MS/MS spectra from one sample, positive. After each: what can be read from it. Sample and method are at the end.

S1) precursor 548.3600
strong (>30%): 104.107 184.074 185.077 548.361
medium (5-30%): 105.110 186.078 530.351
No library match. No confident formula. Mass differences fit H2O to 530.351. Fragments with one fitting formula: 104.107 C5H14NO+. Observed at 7.3 min.

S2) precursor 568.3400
strong (>30%): 104.107 [C5H14NO+] 509.264 [C25H43NaO7P+ (loss of C3H9N)]
medium (5-30%): 146.982 [C2H5NaO4P+] 568.338 [C28H52NNaO7P+ precursor]
Ion C28H52NNaO7P+, likely [M+Na]+ of C28H52NO7P; structure open. Class: Glycerophospholipids. A better scan would help confirm this. Observed at 7.4 min.

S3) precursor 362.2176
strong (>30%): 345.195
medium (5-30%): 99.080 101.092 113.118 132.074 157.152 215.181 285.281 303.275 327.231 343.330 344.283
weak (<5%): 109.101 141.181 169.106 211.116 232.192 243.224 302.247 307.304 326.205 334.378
The ion is C17H32NO7+. A better scan would help confirm this. Observed at 7.4 min.

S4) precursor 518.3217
strong (>30%): 146.982 [C2H5NaO4P+] 313.274 [C19H37O3+] 459.249 [C21H41NaO7P+ (loss of C3H9N)]
medium (5-30%): 104.107 [C5H14NO+] 518.323 [C24H50NNaO7P+ precursor]
weak (<5%): 335.256
A weak lead: LPC 16:0, C24H50NO7P, [M+Na]+. Observed at 7.4 min.

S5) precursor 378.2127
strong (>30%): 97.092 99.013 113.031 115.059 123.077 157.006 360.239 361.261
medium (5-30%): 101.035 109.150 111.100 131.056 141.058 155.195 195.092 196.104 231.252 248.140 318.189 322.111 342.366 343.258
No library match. No confident formula. Fragments with one fitting formula: 101.035 C3H5N2O2+. Observed at 7.4 min.

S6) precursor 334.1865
strong (>30%): 95.086 [C7H11+] 97.065 [C6H9O+] 99.044 [C5H7O2+] 101.060 [C5H9O2+] 113.060 [C6H9O2+] 131.071 [C6H11O3+] 169.086 [C9H13O3+ (loss of C6H15NO4)] 215.128 [C11H19O4+ (loss of C4H9NO3)] 316.233
medium (5-30%): 109.064 [C7H9O+] 111.081 [C7H11O+] 115.076 [C6H11O2+] 115.945 121.102 [C9H13+] 123.081 [C8H11O+] 125.060 [C7H9O2+] 127.074 137.097 [C9H13O+ (loss of C6H15NO6)] 157.088 [C11H11N+•] 212.173
Ion C15H28NO7+, likely [M+NH4]+ of C15H24O7; structure open. Observed at 7.4 min.

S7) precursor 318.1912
strong (>30%): 97.065 [C6H9O+] 99.044 [C5H7O2+] 115.075 [C6H11O2+] 157.086 [C8H13O3+ (loss of C7H15NO3)]
medium (5-30%): 95.085 [C7H11+] 101.060 [C5H9O2+] 109.065 [C7H9O+] 113.060 [C6H9O2+] 123.081 [C8H11O+ (loss of C7H17NO5)] 125.060 [C7H9O2+ (loss of C8H19NO4)] 141.091 [C8H13O2+ (loss of C7H15NO4)] 169.086 [C9H13O3+ (loss of C6H15NO3)]
weak (<5%): 103.040 109.101 111.044 111.081 137.095 143.070 145.050 [C6H9O4+ (loss of C9H19NO2)] 165.092 173.092 203.092
Ion C15H28NO6+, likely [M+NH4]+ of C15H24O6; structure open. Observed at 7.4 min.
Possible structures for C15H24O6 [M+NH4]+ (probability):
  CC=COC1C(C2COC(C)(C)O2)OC2OC(C)(C)OC21 11%
  none of these 89%

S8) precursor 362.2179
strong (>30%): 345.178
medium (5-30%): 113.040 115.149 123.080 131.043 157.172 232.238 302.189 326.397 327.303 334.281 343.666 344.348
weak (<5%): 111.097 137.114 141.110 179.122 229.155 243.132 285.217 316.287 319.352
The ion is C17H32NO7+. A better scan would help confirm this. Observed at 7.5 min.

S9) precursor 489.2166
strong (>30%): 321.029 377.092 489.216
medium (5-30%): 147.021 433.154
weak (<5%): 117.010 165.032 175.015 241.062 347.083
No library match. Tentative formulas, best first: C28H35NaO4P+, score 0.12. Mass differences fit C4H8 to 433.154. Observed at 7.5 min.

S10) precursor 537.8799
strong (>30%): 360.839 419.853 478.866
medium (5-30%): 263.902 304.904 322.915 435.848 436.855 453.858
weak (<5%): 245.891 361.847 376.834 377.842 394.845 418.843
Reads as inorganic or metal-containing ion. Observed at 7.5 min.

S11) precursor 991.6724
strong (>30%): 496.352 599.430
medium (5-30%): 478.348 [C35H44N+] 510.370 [C29H53NO4P+]
The ion is C48H101N2O14P2+. A better scan would help confirm this. Observed at 7.6 min.

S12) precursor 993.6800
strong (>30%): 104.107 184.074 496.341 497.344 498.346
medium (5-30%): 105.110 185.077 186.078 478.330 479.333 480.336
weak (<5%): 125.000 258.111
Ion formula probably C48H101N2O14P2+. What was isolated is the M+2 isotope of that ion. Observed at 7.6 min.

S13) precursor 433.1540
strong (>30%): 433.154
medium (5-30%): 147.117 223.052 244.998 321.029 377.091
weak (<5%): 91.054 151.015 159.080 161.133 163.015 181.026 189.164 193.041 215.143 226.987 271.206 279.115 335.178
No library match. Tentative formulas, best first: C24H27NaO4P+, score 0.24. Mass differences fit C4H8 to 377.091. Fragments with one fitting formula: 161.133 C12H17+, 147.117 C11H15+. Observed at 7.7 min.

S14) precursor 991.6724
strong (>30%): 496.379 [C32H50NO3+] 599.445
medium (5-30%): 478.331 510.348
Ion formula probably C48H101N2O14P2+. Observed at 7.7 min.

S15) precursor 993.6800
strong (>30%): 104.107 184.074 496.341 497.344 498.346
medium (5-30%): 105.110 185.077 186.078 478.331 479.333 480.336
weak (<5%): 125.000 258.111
Ion formula probably C48H101N2O14P2+. What was isolated is the M+2 isotope of that ion. Observed at 7.7 min.

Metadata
Mass spectrometer: LTQ Velos ETD
Study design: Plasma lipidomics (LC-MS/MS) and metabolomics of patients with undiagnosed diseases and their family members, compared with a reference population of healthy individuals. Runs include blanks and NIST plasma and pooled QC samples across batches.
Run type: pooled QC
Method: LC-MS/MS lipidomics, positive mode
Title: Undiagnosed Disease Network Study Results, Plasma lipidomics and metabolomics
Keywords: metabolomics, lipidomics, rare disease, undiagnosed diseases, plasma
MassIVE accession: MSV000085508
